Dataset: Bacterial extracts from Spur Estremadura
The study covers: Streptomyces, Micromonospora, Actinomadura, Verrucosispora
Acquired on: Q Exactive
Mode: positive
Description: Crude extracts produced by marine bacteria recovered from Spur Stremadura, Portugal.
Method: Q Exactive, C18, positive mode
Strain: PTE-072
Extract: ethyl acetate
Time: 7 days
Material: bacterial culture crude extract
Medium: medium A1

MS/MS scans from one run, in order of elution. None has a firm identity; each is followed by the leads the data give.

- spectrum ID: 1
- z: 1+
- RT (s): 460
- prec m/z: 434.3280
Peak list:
149.023:100 <C8H5O3+>
97.101:65 <C7H13+>
85.102:33 <C6H13+>
80.948:21
163.132:17 <C8H19O3+>
305.053:16
167.034:15 <C8H7O4+>
305.086:14
89.060:14
82.946:13
//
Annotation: C26H44NO4+; most likely C26H40O4 as [M+NH4]+. No structure assigned.
Chance of each structure for C26H40O4 [M+NH4]+: 0.50 CCCCCCCCCCCOC(=O)c1ccccc1C(=O)OCC1CCCCC1; 0.07 1-O-heptyl 2-O-[(E)-undec-2-enyl] benzene-1,2-dicarboxylate, CCCCCCCCC=CCOC(=O)c1ccccc1C(=O)OCCCCCCC; 0.43 something else

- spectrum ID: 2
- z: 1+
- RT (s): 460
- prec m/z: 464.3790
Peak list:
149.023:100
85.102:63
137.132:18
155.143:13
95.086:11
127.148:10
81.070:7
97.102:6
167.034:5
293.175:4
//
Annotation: By mass alone: 137.132 C10H17+, 127.148 C9H19+, 97.102 C7H13+, 95.086 C7H11+, 85.102 C6H13+, 81.070 C6H9+. No formula scored well. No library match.

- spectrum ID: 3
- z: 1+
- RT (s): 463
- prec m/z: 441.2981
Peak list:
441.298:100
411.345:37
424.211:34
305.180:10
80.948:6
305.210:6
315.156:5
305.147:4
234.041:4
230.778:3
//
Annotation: Best ion formula, uncertain: C26H42NaO4+. A better scan would help confirm this.

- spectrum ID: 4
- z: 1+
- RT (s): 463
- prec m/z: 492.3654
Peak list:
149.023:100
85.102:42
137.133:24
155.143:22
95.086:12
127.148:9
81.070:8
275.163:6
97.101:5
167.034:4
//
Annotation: By mass alone: 137.133 C10H17+, 127.148 C9H19+, 95.086 C7H11+, 85.102 C6H13+, 81.070 C6H9+. No formula scored well. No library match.

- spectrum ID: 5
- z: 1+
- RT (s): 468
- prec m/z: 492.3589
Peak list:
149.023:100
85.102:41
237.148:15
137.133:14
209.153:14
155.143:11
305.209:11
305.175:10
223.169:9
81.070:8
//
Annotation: By mass alone: 137.133 C10H17+, 85.102 C6H13+, 81.070 C6H9+. No formula scored well. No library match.

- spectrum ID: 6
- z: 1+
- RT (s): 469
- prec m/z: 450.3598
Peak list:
149.023:100 <C8H5O3+>
141.127:86 <C9H17O+>
85.102:43 <C6H13+>
80.948:17
167.034:14 <C8H7O4+>
123.117:12 <C9H15+>
279.159:9 <C16H23O4+ (loss of C11H25N)>
127.148:9 <C9H19+>
113.133:7 <C8H17+>
216.923:6
//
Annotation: Best ion formula, uncertain: C27H48NO4+. A better scan would help confirm this.

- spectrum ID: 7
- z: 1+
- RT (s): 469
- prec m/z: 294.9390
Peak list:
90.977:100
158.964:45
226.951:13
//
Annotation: Reads as inorganic or metal-containing ion.

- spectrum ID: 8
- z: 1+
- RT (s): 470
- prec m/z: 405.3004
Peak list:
149.023:100 <C8H5O3+>
85.102:37 <C6H13+>
80.948:12
167.034:7 <C8H7O4+>
82.945:6
305.185:6
305.216:6
328.015:6
113.133:4
218.920:3
//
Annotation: [M+H]+ of C25H40O4; a weak lead is 2-O-(6-methylheptyl) 1-O-nonyl benzene-1,2-dicarboxylate, CCCCCCCCCOC(=O)c1ccccc1C(=O)OCCCCCC(C)C or something close to it. Class: Benzene and substituted derivatives.
